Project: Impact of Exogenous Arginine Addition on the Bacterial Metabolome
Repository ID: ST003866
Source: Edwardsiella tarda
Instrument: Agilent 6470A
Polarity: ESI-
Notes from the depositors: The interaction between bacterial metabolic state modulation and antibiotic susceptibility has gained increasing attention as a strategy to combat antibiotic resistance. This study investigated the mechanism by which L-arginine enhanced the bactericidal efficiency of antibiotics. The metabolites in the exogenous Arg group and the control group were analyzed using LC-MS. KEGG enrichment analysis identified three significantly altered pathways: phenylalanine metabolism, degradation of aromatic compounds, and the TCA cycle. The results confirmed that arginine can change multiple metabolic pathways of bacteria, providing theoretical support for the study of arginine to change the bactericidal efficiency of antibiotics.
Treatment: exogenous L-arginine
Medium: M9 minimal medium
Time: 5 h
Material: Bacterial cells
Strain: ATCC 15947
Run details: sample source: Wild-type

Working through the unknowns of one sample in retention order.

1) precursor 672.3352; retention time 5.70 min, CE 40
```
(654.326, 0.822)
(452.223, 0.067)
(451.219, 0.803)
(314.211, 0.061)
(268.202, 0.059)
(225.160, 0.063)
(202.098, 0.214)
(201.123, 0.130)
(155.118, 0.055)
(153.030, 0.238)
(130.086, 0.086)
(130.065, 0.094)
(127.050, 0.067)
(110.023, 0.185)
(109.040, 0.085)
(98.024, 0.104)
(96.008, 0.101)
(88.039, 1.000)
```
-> Precursor loses H2O to 654.326. No formula scored well. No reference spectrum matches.

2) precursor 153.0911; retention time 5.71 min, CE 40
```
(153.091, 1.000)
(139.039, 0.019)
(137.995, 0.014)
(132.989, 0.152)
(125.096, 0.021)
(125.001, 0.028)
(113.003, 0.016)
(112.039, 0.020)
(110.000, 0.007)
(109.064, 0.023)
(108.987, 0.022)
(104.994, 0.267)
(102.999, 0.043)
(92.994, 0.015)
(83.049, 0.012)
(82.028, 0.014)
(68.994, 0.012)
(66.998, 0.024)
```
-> Ion C9H13O2-, likely [M-H]- of C9H14O2; structure open.

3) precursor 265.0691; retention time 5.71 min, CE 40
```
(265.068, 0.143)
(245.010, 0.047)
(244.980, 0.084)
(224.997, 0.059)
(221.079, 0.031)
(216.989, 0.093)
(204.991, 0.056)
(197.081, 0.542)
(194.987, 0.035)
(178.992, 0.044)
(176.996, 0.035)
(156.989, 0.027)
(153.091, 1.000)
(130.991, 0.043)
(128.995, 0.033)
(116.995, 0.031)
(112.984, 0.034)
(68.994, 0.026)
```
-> Ion C11H14NaO6-, likely [M-H+HCOONa]- of C10H14O4; structure open. This ion alone may not settle the call. Estimated probability 0.85.
Peak assignments: 265.068 C11H14NaO6- precursor; 197.081 C10H13O4- loss of CHNaO2; 153.091 C9H13O2- loss of C2HNaO4

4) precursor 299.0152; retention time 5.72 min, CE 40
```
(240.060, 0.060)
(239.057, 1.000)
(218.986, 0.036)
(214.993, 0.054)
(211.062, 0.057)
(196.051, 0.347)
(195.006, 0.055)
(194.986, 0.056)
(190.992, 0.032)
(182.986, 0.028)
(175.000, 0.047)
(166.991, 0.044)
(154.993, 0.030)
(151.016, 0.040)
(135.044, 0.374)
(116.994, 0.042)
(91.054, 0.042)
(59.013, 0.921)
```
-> The ion is C8H6F7O4-. This ion alone may not settle the call. The spectrum may be mixed.

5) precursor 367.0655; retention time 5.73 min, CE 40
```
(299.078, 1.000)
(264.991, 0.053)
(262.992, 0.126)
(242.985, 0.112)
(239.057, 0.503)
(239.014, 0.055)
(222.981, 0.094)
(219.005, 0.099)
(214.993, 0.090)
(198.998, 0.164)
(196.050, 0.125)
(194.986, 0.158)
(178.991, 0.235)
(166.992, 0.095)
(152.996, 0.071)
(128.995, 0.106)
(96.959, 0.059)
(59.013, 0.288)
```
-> Ion formula probably C15H12N4NaO6-. This ion alone may not settle the call. Estimated probability 0.65. The spectrum may be mixed.
Peak assignments: 299.078 C14H11N4O4- loss of CHNaO2; 196.050 C11H6N3O- loss of C4H6NNaO5; 59.013 C2H3O2-

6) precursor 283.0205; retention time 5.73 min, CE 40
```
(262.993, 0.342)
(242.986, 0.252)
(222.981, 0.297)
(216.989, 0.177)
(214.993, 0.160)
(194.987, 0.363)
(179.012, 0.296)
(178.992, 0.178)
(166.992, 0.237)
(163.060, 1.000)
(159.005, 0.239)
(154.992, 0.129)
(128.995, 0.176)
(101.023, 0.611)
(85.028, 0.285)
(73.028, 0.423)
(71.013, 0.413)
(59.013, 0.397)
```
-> No formula scored well. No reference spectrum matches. The spectrum may be mixed.

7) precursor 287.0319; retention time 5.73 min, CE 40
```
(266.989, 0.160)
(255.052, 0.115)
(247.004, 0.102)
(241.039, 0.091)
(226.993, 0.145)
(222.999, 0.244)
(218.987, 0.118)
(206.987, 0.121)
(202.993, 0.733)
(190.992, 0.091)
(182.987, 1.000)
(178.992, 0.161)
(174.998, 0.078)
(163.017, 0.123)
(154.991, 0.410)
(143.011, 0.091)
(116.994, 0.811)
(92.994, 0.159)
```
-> Ion formula probably C12H12ClO6-. This ion alone may not settle the call. Some main peaks are unassigned, so the spectrum may be mixed. The spectrum may be mixed.

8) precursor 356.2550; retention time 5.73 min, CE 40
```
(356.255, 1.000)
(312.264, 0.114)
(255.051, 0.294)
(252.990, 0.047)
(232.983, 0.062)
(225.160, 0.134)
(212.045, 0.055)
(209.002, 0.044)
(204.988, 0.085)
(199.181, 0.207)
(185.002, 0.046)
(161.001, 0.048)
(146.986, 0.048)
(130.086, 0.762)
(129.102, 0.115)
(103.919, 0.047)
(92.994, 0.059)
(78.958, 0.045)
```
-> Ion C18H34N3O4-, likely [M-H]- of C18H35N3O4; structure open. Estimated probability 0.81. The spectrum may be mixed.
Chance of each structure for C18H35N3O4 [M-H]-: Leu-leu-leu, CC(C)CC(N)C(=O)NC(CC(C)C)C(=O)NC(CC(C)C)C(=O)O: 19%; Ile-Ile-Ile, CCC(C)C(N)C(=O)NC(C(=O)NC(C(=O)O)C(C)CC)C(C)CC: 10%; Leu-Ile-Ile, CCC(C)C(NC(=O)C(NC(=O)C(N)CC(C)C)C(C)CC)C(=O)O: 5%; Leu-Ile-Leu, CCC(C)C(NC(=O)C(N)CC(C)C)C(=O)NC(CC(C)C)C(=O)O: 5%; Ile-Leu-Leu, CCC(C)C(N)C(=O)NC(CC(C)C)C(=O)NC(CC(C)C)C(=O)O: 5%; other: 56%
Peak assignments: 356.255 C18H34N3O4- precursor; 312.264 C17H34N3O2- loss of CO2; 225.160 C12H21N2O2- loss of C6H13NO2; 199.181 C11H23N2O- loss of C7H11NO3; 130.086 C6H12NO2-; 129.102 C6H13N2O-

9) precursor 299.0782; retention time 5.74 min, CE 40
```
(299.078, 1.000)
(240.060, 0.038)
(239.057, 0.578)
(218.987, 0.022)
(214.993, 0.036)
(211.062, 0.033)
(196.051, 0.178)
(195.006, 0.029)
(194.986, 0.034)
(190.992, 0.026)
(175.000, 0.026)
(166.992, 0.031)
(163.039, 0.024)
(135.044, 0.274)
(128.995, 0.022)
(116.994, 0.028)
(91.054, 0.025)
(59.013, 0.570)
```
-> Ion formula probably C14H11N4O4-. Estimated probability 0.76.
Peak assignments: 299.078 C14H11N4O4- precursor; 239.057 C12H7N4O2- loss of C2H4O2; 211.062 C11H7N4O- loss of C3H4O3; 196.051 C11H6N3O- loss of C3H5NO3; 163.039 C9H7O3- loss of C5H4N4O; 135.044 C8H7O2- loss of C6H4N4O2; 116.994 C2HN2O4- loss of C12H10N2; 91.054 C7H7-; 59.013 C2H3O2-

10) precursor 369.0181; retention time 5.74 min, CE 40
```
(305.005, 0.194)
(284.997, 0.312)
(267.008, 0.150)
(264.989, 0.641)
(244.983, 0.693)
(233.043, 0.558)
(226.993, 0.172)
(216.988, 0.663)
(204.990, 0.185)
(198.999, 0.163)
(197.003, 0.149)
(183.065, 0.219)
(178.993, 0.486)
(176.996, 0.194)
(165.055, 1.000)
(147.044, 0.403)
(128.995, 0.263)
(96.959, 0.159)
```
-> Candidate ion formulas, none certain: C16H14ClO6S- (score 0.15, explains 100%). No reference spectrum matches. The spectrum may be mixed.

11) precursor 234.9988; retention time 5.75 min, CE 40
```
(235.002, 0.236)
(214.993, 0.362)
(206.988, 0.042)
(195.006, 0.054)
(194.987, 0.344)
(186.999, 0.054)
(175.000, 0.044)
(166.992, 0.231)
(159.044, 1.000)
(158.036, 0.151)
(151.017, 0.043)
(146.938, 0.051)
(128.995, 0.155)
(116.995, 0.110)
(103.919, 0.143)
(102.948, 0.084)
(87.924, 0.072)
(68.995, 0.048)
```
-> The ion is C7H2F7O-. This ion alone may not settle the call. Some main peaks are unassigned, so the spectrum may be mixed. The spectrum may be mixed.

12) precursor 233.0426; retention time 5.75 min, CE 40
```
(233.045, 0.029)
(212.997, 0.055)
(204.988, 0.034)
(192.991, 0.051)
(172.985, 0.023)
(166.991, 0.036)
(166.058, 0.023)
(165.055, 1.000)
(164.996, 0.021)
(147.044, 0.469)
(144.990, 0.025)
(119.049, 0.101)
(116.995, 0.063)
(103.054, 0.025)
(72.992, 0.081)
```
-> Likely 3-phenyllactic acid, O=C(O)C(O)Cc1ccccc1 (C9H10O3, [M-H+HCOONa]-). This ion alone may not settle the call. Estimated probability 0.90.
Peak assignments: 233.045 C10H10NaO5- precursor; 165.055 C9H9O3- loss of CHNaO2; 147.044 C9H7O2- loss of CH3NaO3; 119.049 C8H7O- (*C(O)Cc1ccccc1); 72.992 C2HO3- loss of C8H9NaO2

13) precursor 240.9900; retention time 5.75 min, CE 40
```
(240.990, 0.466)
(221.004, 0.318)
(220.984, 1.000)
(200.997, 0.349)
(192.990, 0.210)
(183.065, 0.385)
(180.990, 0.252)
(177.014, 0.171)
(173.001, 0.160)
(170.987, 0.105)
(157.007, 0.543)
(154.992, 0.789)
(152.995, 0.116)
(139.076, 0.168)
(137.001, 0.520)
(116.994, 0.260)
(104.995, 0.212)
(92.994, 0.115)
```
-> Ion formula probably C8H2F5O3-. Estimated probability 0.73. The spectrum may be mixed.
Peak assignments: 240.990 C8H2F5O3- precursor; 192.990 C7HF4O2- loss of CHFO; 180.990 C6HF4O2- loss of C2HFO; 170.987 C5F5O- loss of C3H2O2; 157.007 C5H2F5- loss of C3O3; 154.992 C5F5- loss of C3H2O3; 137.001 C5HF4- loss of C3HFO3; 116.994 C5F3- loss of C3H2F2O3; 104.995 C4F3- loss of C4H2F2O3; 92.994 C3F3- loss of C5H2F2O3

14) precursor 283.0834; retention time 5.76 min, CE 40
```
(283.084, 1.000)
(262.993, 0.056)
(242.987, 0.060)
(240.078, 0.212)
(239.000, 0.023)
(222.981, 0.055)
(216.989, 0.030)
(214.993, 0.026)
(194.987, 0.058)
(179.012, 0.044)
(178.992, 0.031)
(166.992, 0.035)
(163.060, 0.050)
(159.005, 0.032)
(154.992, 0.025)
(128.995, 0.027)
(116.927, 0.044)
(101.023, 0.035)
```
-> Ion C14H11N4O3-, likely [M-H]- of C14H12N4O3; structure open. The spectrum may be mixed.

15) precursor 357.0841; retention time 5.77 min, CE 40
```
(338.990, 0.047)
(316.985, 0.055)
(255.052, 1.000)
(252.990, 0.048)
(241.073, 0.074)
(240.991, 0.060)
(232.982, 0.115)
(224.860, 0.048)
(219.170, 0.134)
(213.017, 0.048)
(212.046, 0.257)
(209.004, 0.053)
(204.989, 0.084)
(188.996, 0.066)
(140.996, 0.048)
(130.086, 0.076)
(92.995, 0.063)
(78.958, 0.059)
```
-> Candidate ion formulas, none certain: C14H18N2O7P- (score 0.41, explains 73%). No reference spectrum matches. The spectrum may be mixed.

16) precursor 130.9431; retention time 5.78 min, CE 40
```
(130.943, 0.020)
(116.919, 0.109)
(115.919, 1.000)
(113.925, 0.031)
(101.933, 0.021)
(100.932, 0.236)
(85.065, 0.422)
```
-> Likely inorganic or metal-containing ion. Estimated probability 0.80.

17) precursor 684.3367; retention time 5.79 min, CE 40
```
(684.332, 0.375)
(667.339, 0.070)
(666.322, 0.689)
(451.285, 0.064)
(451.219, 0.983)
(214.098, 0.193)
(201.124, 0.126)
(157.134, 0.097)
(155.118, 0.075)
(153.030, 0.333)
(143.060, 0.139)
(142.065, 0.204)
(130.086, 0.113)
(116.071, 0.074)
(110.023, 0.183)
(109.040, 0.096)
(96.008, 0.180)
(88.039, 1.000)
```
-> Ion C29H49F3N5O10-, likely [M+CF3COO]- of C27H49N5O8; structure open. This ion alone may not settle the call. Estimated probability 0.71.
Peak assignments: 201.124 C9H17N2O3-; 157.134 C8H17N2O-; 155.118 C8H15N2O-; 153.030 C6H5N2O3-; 143.060 C9H7N2-; 142.065 C10H8N-; 130.086 C6H12NO2-; 116.071 C5H10NO2-; 110.023 C5H4NO2-; 109.040 C5H5N2O-; 96.008 C4H2NO2-; 88.039 C3H6NO2-

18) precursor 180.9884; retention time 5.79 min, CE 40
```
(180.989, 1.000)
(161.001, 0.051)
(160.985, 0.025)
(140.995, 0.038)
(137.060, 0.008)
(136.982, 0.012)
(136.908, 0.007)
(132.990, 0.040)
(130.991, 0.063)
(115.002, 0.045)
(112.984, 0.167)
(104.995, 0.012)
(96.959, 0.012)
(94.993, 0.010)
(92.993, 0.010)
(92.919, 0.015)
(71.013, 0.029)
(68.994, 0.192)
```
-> No formula scored well. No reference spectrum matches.

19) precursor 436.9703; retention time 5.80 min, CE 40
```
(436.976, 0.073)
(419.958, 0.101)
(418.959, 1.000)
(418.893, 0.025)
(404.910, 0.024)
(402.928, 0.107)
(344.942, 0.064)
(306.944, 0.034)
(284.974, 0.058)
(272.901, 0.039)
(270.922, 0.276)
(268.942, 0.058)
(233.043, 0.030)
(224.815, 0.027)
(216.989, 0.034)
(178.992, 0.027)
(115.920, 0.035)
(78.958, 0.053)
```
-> Likely inorganic or metal-containing ion. Estimated probability 0.80. The spectrum may be mixed.

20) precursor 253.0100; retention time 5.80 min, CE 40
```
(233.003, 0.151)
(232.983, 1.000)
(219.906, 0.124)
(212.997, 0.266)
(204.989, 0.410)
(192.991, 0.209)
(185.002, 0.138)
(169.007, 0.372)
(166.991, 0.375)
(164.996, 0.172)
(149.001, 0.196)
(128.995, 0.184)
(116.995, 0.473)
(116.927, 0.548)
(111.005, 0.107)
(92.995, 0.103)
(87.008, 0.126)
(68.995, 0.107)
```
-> The ion is C7H4F7O2-. Estimated probability 0.97. The spectrum may be mixed.
Peak assignments: 233.003 C7H3F6O2- loss of HF; 204.989 C6F7- loss of CH4O2; 185.002 C6H2F5O- loss of CH2F2O; 166.991 C6F5- loss of CH4F2O2; 149.001 C6HF4- loss of CH3F3O2; 116.995 C5F3- loss of C2H4F4O2; 92.995 C3F3- loss of C4H4F4O2; 68.995 CF3- loss of C6H4F4O2

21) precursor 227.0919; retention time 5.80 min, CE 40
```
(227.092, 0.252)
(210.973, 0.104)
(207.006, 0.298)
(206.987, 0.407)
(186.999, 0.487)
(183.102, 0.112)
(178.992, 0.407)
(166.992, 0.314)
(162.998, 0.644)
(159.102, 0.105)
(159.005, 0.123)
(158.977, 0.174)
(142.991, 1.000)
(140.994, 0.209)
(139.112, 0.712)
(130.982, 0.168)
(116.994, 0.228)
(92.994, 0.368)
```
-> Ion formula probably C11H15O5-. Some main peaks are unassigned, so the spectrum may be mixed. The spectrum may be mixed.

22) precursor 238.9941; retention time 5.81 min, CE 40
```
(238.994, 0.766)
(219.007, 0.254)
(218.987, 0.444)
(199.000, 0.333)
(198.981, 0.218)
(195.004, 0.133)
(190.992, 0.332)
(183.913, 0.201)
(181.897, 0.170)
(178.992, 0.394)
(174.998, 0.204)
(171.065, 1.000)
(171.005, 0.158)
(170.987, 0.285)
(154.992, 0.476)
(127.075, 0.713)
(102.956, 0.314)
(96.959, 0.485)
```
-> Precursor loses HF to 218.987. No formula scored well. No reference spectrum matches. The spectrum may be mixed.

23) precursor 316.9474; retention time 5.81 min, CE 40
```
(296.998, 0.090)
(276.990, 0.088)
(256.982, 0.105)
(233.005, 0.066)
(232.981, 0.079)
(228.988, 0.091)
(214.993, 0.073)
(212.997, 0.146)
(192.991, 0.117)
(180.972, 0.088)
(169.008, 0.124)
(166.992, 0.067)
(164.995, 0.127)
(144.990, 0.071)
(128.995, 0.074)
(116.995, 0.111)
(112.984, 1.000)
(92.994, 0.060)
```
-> Reads as salt cluster ion (C5HO6F6Na2-). A better scan would help confirm this. Estimated probability 0.84. The spectrum may be mixed.

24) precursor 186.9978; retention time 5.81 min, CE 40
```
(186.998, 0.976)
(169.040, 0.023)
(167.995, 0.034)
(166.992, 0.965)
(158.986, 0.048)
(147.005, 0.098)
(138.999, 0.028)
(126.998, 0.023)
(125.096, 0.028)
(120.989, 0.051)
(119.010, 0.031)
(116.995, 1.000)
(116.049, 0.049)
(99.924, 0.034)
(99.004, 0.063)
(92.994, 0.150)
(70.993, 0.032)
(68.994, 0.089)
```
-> Ion formula probably C6HF6-. Estimated probability 0.80.
Peak assignments: 186.998 C6HF6- precursor; 166.992 C6F5- loss of HF; 116.995 C5F3- loss of CHF3; 99.004 C5HF2- loss of CF4; 92.994 C3F3- loss of C3HF3; 68.994 CF3- loss of C5HF3

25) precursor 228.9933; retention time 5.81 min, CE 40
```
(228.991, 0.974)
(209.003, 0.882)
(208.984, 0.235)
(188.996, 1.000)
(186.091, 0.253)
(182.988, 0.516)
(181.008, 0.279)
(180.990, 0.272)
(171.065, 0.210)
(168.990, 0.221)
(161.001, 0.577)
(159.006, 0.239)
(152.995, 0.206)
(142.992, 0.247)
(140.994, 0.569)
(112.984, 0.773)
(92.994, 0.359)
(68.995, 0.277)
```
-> Precursor loses CH2O2 to 182.988. No formula scored well. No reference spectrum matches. The spectrum may be mixed.
